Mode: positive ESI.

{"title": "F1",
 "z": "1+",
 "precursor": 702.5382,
 "peak_list": [[339.284, 257, "C21H39O3+"], [364.274, 999], [392.290, 63, "C20H43NO4P+"], [684.572, 147]]}
C39H77NO7P+; most likely C39H76NO7P as [M+H]+. No structure assigned. Retention time: 50.0 min.

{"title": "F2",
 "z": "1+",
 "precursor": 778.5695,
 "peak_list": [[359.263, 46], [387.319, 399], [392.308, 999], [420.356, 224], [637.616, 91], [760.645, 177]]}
Ion formula C45H81NO7P+; adduct and structure open. A better scan would help confirm this. Retention time: 51.4 min.

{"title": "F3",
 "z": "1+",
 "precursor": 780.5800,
 "peak_list": [[184.060, 81, "C8H10NO4+"], [266.278, 44], [364.271, 758], [387.301, 68], [388.329, 121], [389.324, 119], [390.288, 331], [391.329, 123, "C22H48O3P+"], [392.313, 312, "C24H42NO3+"], [393.311, 326], [394.307, 153], [417.357, 422], [418.319, 166], [420.337, 59], [421.338, 85], [422.332, 50, "C22H49NO4P+"], [639.631, 999], [721.539, 71], [762.636, 309]]}
Tentative composition C45H83NO7P+. A better scan would help confirm this. Retention time: 51.3 min.

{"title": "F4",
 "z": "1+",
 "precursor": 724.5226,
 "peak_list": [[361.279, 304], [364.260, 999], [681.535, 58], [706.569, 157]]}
Ion formula C41H75NO7P+; adduct and structure open. A better scan would help confirm this. Retention time: 50.0 min.

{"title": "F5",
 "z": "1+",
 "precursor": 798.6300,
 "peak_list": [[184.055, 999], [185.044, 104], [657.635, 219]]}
Tentative composition C46H89NO7P+. A better scan would help confirm this. Much of the strong signal is not assigned to this ion. Retention time: 50.5 min.

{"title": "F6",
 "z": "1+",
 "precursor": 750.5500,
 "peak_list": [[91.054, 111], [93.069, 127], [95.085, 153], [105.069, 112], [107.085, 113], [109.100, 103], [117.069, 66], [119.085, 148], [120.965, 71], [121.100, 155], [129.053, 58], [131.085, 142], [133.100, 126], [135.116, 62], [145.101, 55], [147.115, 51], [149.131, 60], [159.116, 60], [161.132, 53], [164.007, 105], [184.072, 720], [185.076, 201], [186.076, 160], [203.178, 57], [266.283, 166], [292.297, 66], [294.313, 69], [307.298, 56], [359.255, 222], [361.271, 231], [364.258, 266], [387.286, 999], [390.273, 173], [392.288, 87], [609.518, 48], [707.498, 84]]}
Fragments with one fitting formula: 161.132 C12H17+, 145.101 C11H13+. Retention time: 50.1 min.

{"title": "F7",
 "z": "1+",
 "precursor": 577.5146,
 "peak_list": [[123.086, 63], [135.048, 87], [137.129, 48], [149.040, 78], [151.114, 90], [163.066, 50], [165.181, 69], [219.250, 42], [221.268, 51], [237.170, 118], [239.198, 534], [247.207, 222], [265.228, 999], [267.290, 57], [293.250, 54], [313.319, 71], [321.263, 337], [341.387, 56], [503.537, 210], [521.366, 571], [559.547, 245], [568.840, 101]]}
Tentative composition C37H69O4+. A better scan would help confirm this. Retention time: 51.3 min.

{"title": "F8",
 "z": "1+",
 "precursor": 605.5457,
 "peak_list": [[135.029, 69], [137.042, 49], [149.071, 57], [151.086, 54], [165.089, 61, "C10H13O2+"], [247.175, 194], [249.254, 70, "C18H33+"], [265.194, 999, "C20H25+"], [266.146, 53], [267.197, 386], [321.240, 227, "C20H33O3+"], [341.258, 42], [531.523, 211], [549.401, 92]]}
C39H73O4+; most likely C39H74O5 as [M+H-H2O]+. No structure assigned. A better scan would help confirm this. Retention time: 50.4 min.

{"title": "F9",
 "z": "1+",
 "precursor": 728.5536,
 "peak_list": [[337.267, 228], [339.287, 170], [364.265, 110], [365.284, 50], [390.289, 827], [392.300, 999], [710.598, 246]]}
Tentative composition C41H79NO7P+. A better scan would help confirm this. Retention time: 51.2 min.

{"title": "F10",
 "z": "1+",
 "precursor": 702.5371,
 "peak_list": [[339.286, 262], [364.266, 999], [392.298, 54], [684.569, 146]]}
Tentative composition C39H77NO7P+. Retention time: 51.1 min.

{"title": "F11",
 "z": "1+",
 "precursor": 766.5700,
 "peak_list": [[184.010, 321], [361.268, 53, "C23H37O3+"], [378.262, 999, "C22H36NO4+"], [389.309, 439], [392.294, 45], [406.319, 222], [611.577, 63, "C42H75O2+"], [625.545, 821], [707.520, 106], [748.608, 186]]}
Tentative composition C44H81NO7P+. Retention time: 50.1 min.

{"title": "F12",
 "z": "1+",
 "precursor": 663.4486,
 "peak_list": [[495.262, 240, "C30H40O4P+"], [551.325, 999, "C34H48O4P+"], [607.387, 872, "C38H56O4P+"], [663.449, 259, "C42H64O4P+ precursor"]]}
[M+H]+ of C42H63O4P; best candidate, uncertain: Tris(2,4-di-tert-butylphenyl)phosphate, CC(C)(C)c1ccc(OP(=O)(Oc2ccc(C(C)(C)C)cc2C(C)(C)C)Oc2ccc(C(C)(C)C)cc2C(C)(C)C)c(C(C)(C)C)c1. Retention time: 50.1 min.
Candidates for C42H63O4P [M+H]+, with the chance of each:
Tris(2,4-di-tert-butylphenyl)phosphate, CC(C)(C)c1ccc(OP(=O)(Oc2ccc(C(C)(C)C)cc2C(C)(C)C)Oc2ccc(C(C)(C)C)cc2C(C)(C)C)c(C(C)(C)C)c1 (0.50)
none of these (0.50)

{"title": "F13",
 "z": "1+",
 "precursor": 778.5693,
 "peak_list": [[387.314, 435], [392.285, 999], [418.302, 55, "C22H45NO4P+"], [637.597, 84], [760.611, 155]]}
Tentative composition C45H81NO7P+. Retention time: 50.3 min.

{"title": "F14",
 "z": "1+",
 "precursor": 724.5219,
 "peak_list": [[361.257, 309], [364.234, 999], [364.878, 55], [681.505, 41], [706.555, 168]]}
Tentative composition C41H75NO7P+. A better scan would help confirm this. Retention time: 51.2 min.

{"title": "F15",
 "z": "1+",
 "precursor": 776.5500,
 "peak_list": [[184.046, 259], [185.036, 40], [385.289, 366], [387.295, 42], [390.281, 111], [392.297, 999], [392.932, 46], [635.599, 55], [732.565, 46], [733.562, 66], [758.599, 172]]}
Tentative composition C45H79NO7P+. Retention time: 50.3 min.

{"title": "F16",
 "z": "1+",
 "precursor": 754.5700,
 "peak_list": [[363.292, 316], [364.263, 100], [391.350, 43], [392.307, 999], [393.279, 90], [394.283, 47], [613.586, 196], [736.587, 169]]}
Tentative composition C43H81NO7P+. A better scan would help confirm this. Retention time: 50.9 min.

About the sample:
Sample origin: Homo sapiens
Instrument: LTQ Orbitrap Velos
Study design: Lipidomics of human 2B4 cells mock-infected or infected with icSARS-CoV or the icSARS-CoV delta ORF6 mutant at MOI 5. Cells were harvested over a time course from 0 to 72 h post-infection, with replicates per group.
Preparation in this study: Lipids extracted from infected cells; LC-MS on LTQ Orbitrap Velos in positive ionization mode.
Run details: strain: 2B4; dose: MOI 5; treatment: icSARS-CoV delta ORF6 mutant infection; time: 36 h post-infection; method: lipidomics, positive ionization, LTQ Orbitrap Velos; material: cells
Project: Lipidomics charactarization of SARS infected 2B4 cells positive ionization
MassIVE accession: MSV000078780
